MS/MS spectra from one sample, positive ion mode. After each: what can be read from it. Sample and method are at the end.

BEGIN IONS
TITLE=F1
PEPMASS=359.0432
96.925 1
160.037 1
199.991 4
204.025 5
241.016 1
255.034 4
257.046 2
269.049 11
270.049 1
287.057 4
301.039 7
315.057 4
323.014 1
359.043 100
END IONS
Losses from the precursor: CO2 to 315.057. Tentative formulas, best first: C15H11N4O5S+ 0.30. Retention time: 0.2 min.

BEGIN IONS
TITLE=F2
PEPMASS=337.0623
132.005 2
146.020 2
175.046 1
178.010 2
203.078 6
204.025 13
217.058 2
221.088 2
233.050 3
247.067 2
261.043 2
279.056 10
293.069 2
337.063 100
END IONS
Best ion formula, uncertain: C10H9N8O6+. A better scan would help confirm this. Retention time: 0.3 min.

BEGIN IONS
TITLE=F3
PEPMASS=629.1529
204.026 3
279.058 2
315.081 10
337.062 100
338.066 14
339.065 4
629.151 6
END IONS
Tentative formulas, best first: C30H29O15+ 0.20. Retention time: 0.3 min.

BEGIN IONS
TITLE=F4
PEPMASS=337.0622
132.004 3
160.034 1
175.046 2
178.010 2 C3H4N3O6+
203.079 4
204.025 11
217.057 2
221.052 1
221.088 1
233.051 3
247.066 3
279.057 9
293.074 1 C9H9N8O4+
337.063 100 precursor
END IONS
Best ion formula, uncertain: C10H9N8O6+. A better scan would help confirm this. Retention time: 0.3 min.
Chance of each structure for C5H4N4O3 [2M+H]+: Uric acid, O=c1[nH]c(=O)c2[nH]c(O)nc2[nH]1, p=30%; not listed, p=70%

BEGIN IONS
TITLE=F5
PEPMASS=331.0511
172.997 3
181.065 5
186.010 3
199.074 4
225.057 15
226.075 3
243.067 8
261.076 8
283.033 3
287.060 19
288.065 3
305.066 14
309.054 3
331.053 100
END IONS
Unassigned. Retention time: 0.3 min.

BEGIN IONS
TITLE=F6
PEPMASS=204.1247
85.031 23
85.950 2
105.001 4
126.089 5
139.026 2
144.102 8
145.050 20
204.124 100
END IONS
The ion is C9H18NO4+. A better scan would help confirm this. Retention time: 0.3 min.

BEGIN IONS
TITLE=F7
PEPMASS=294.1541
132.066 29 C5H10NO3+
160.062 100 C6H10NO4+
161.065 6
230.138 2
247.091 4
276.146 4
END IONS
Likely formula C12H23NO7 ([M+H]+, ion C12H24NO7+). Retention time: 0.4 min.

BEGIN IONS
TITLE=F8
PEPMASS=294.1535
114.058 5
132.067 32 C5H10NO3+
160.062 100 C6H10NO4+
161.066 7
247.094 6
END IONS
Likely formula C12H23NO7 ([M+H]+, ion C12H24NO7+). Class: Carboxylic acids and derivatives. Retention time: 0.6 min.

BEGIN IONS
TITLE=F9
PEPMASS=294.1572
114.058 4
132.067 27 C5H10NO3+
160.062 100 C6H10NO4+
161.063 9
162.066 2
247.093 7
276.138 3
END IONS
Likely formula C12H23NO7 ([M+H]+, ion C12H24NO7+). Class: Carboxylic acids and derivatives. Retention time: 0.6 min.

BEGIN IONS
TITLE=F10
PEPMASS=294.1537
132.067 33 C5H10NO3+
132.102 2
160.061 100 C6H10NO4+
161.065 9
247.093 4
END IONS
Likely formula C12H23NO7 ([M+H]+, ion C12H24NO7+). Class: Carboxylic acids and derivatives. Retention time: 0.6 min.

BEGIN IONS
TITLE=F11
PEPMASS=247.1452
114.951 3
118.069 4
119.067 4
144.083 8
146.061 10 C9H8NO+
170.060 3
188.071 100 C11H10NO2+
188.237 3
188.902 4
188.982 3
189.073 15
190.074 3
247.144 17 precursor
END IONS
The ion is C14H19N2O2+. A better scan would help confirm this. Retention time: 2.0 min.

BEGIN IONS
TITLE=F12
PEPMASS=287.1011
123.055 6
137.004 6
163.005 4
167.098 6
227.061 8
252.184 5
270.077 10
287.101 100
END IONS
The ion is C13H16N2NaO4+. A better scan would help confirm this. Retention time: 2.2 min.

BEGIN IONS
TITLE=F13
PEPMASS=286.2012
85.030 27 C4H5O2+
97.098 2
125.096 2 C8H13O+
144.101 2
175.041 2
184.168 4
217.026 2
217.109 2
227.028 2
227.129 15 C12H19O4+
228.125 2 C11H18NO4+
265.087 3
266.076 2
286.202 100 precursor
END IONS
The ion is C15H28NO4+. Class: Fatty Acyls. A better scan would help confirm this. Retention time: 2.9 min.

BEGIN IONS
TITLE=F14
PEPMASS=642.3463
220.885 17
337.256 16 C24H33O+
412.289 100
413.282 26 C30H37O+
428.136 16
430.300 16 C26H40NO4+
431.294 43 C30H39O2+
448.303 26
466.321 17 C26H44NO6+
545.505 19
584.922 21
613.131 17
633.295 16
639.338 18
END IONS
[M+H]+ of C32H51NO12; a weak lead is CC(CCC(=O)NCC(=O)O)C1CCC2C3C(O)CC4CC(OC5OC(C(=O)O)C(O)C(O)C5O)CCC4(C)C3CC(O)C12C or something close to it. Class: Steroids and steroid derivatives. Retention time: 2.9 min.
Chance of each structure for C32H51NO12 [M+H]+: CC(CCC(=O)NCC(=O)O)C1CCC2C3C(O)CC4CC(OC5OC(C(=O)O)C(O)C(O)C5O)CCC4(C)C3CC(O)C12C, p=50%; CC(CCC(=O)NCC(=O)O)C1CCC2C3CCC4CC(OC5OC(C(=O)O)C(O)C(O)C5O)CC(O)C4(C)C3CC(O)C12C, p=4%; not listed, p=46%

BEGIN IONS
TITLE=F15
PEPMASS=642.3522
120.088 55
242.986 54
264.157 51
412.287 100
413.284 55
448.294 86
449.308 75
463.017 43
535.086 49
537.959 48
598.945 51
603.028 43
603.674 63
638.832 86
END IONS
Best ion formula, uncertain: C32H52NO12+. A better scan would help confirm this. Much of the strong signal is not assigned to this ion. Retention time: 2.9 min.

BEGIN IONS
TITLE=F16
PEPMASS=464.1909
141.109 3
176.080 4
189.048 3
203.072 19 C12H11O3+
204.076 4
288.160 100 C17H22NO3+
289.121 3
289.164 30
360.959 3
362.743 4
378.839 4
407.210 3
461.233 5
464.192 43 precursor
END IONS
Likely formula C23H29NO9 ([M+H]+, ion C23H30NO9+). Class: Organooxygen compounds. A better scan would help confirm this. Retention time: 3.0 min.
Chance of each structure for C23H29NO9 [M+H]+: COc1cc(C=CC=CC(=O)N2CCCCC2)ccc1OC1OC(C(=O)O)C(O)C(O)C1O (in silico), p=19%; COc1ccc(C=CC=CC(=O)N2CCCCC2)cc1OC1OC(C(=O)O)C(O)C(O)C1O (in silico), p=3%; not listed, p=78%

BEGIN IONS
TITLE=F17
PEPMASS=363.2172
121.065 12 C8H9O+
145.101 4 C11H13+
175.115 6
185.098 4 C13H13O+
187.111 4
267.174 10 C19H23O+
269.193 7 C19H25O+
297.187 12 C20H25O2+
309.185 8 C21H25O2+
327.192 10
328.204 8
345.207 7 C21H29O4+
361.235 3
363.217 100 precursor
END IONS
[M+H]+ of C21H30O5; probably Hydrocortisone, CC12CCC(=O)C=C1CCC1C2C(O)CC2(C)C1CCC2(O)C(=O)CO or a near isomer. Class: Steroids and steroid derivatives. Retention time: 3.1 min.
Chance of each structure for C21H30O5 [M+H]+: Hydrocortisone, CC12CCC(=O)C=C1CCC1C2C(O)CC2(C)C1CCC2(O)C(=O)CO, p=36%; 18-hydroxycorticosterone, CC12CCC(=O)C=C1CCC1C2C(O)CC2(CO)C(C(=O)CO)CCC12, p=23%; 17,19,21-Trihydroxypregn-4-ene-3,20-dione, CC12CCC3C(CCC4=CC(=O)CCC43CO)C1CCC2(O)C(=O)CO, p=6%; CC12CCC(=O)C=C1C(O)CC1C2CCC2(C)C1CCC2(O)C(=O)CO, p=4%; CC12CCC(=O)CC1=CCC1C2C(O)CC2(C)C1CCC2(O)C(=O)CO, p=4%; not listed, p=27%

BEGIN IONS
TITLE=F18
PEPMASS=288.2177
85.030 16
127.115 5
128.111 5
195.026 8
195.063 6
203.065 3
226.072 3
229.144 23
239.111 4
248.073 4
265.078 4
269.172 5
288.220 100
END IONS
The ion is C15H30NO4+. Retention time: 3.1 min.

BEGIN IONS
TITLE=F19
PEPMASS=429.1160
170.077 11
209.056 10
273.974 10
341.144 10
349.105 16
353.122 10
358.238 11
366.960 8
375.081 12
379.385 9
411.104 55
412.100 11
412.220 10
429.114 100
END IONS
The ion is C20H22NaO9+. A better scan would help confirm this. Retention time: 3.2 min.

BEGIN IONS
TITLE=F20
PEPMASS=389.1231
85.031 5 C4H5O2+
145.012 5
154.079 5
170.077 5
185.096 100 C13H13O+
186.100 36
209.095 9 C15H13O+
225.094 15 C15H13O2+
263.113 5
279.099 9
281.116 9
307.094 5
344.200 5
374.271 5
END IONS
Likely formula C20H22O9 ([M+H-H2O]+, ion C20H21O8+). A better scan would help confirm this. Retention time: 3.2 min.
Chance of each structure: Naproxen Glucuronide, COc1ccc2cc(C(C)C(=O)OC3OC(C(=O)O)C(O)C(O)C3O)ccc2c1 as [M+H-H2O]+, p=31%; COc1ccc2cc(C(C)C(=O)OCC(O)C3OC(=O)C(O)=C3O)ccc2c1 as [M+H]+, p=4%; not listed, p=65%

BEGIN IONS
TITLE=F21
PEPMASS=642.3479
236.069 20
320.242 20
337.261 24 C17H37O6+
338.256 26 C16H36NO6+
378.317 20 C27H40N+
400.278 22
412.287 59 C26H38NO3+
430.294 98
431.311 29
448.303 100
449.306 36
466.319 38 C26H44NO6+
498.500 19
588.292 27
END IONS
Best ion formula, uncertain: C32H52NO12+. Retention time: 3.2 min.
Chance of each structure for C32H51NO12 [M+H]+: CC(CCC(=O)NCC(=O)O)C1CCC2C3C(O)CC4CC(OC5OC(C(=O)O)C(O)C(O)C5O)CCC4(C)C3CC(O)C12C, p=10%; CC(CCC(=O)NCC(=O)O)C1CCC2C3CCC4CC(OC5OC(C(=O)O)C(O)C(O)C5O)CC(O)C4(C)C3CC(O)C12C, p=7%; not listed, p=83%

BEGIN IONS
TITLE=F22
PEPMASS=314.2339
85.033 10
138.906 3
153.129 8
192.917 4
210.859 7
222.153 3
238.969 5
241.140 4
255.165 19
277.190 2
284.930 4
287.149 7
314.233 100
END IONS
Best ion formula, uncertain: C17H32NO4+. Retention time: 3.3 min.

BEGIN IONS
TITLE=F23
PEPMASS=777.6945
80.947 8
351.969 8
576.755 11
587.754 10
604.781 14
610.077 9
633.764 26
671.028 9
671.267 8
706.305 8
731.692 100 C46H92NaO4+
732.696 31
760.666 10
777.693 62 precursor
END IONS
The ion is C47H94NaO6+. A better scan would help confirm this. Retention time: 3.4 min.

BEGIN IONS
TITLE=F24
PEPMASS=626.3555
159.118 8 C12H15+
339.269 15 C24H35O+
414.301 36 C26H40NO3+
415.309 22 C23H43O6+
432.312 95 C26H42NO4+
433.317 30
434.312 7
450.325 54 C26H44NO5+
451.327 11
477.977 5
540.002 6
541.006 10
623.033 100
624.035 37
END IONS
Likely formula C32H51NO11 ([M+H]+, ion C32H52NO11+). Class: Steroids and steroid derivatives. Retention time: 3.4 min.
Chance of each structure for C32H51NO11 [M+H]+: Glycochenodeoxycholic acid 3-glucuronide, CC(CCC(=O)NCC(=O)O)C1CCC2C3C(O)CC4CC(OC5OC(C(=O)O)C(O)C(O)C5O)CCC4(C)C3CCC12C, p=24%; CC(CCC(=O)NCC(=O)O)C1CCC2C3CCC4CC(OC5OC(C(=O)O)C(O)C(O)C5O)CCC4(C)C3CC(O)C12C (in silico), p=5%; not listed, p=71%

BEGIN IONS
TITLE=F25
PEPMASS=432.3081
133.103 10 C10H13+
149.133 14 C11H17+
175.149 11 C13H19+
204.188 11
255.211 23 C19H27+
287.159 15
318.204 11
339.274 19
368.671 13
393.004 12
413.311 21
414.304 100 C26H40NO3+
415.302 47
432.306 18
END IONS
Best ion formula, uncertain: C26H42NO4+. Retention time: 3.5 min.

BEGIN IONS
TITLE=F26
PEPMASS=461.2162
80.947 5
85.036 7
197.092 13
201.160 6
209.095 7
215.107 34 C14H15O2+
225.133 16 C9H21O6+
243.130 6
267.172 44
268.180 13
285.186 100 C19H25O2+
286.191 35
369.358 6
461.214 16
END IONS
The ion is C25H33O8+. A better scan would help confirm this. Retention time: 3.6 min.

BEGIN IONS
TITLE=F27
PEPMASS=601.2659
154.077 4
235.135 3
274.091 4
285.126 11
299.137 100 C12H19N4O5+
300.144 36 C14H22NO6+
301.153 12 C12H21N4O5+
303.135 14
304.010 3
304.147 4 C19H18N3O+
405.023 5
461.701 4
514.954 4
563.181 4
END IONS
Likely formula C33H36N4O7 ([M+H]+, ion C33H37N4O7+). Class: Tetrapyrroles and derivatives. Retention time: 3.6 min.

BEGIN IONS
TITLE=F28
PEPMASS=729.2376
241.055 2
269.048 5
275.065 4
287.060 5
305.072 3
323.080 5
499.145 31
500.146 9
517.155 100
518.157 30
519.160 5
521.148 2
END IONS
Tentative formulas, best first: C36H41O16+ 0.30. Retention time: 3.6 min.

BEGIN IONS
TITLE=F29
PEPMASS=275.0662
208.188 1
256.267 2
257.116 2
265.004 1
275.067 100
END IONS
Best ion formula, uncertain: C16H12NaO3+. May be an in-source fragment. Retention time: 3.6 min.

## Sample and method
Sample origin: Homo sapiens
Mass spectrometer: maXis
Study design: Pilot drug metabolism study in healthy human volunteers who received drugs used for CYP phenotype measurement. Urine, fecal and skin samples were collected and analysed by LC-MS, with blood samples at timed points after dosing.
Study: DrugMetabolism
Keywords: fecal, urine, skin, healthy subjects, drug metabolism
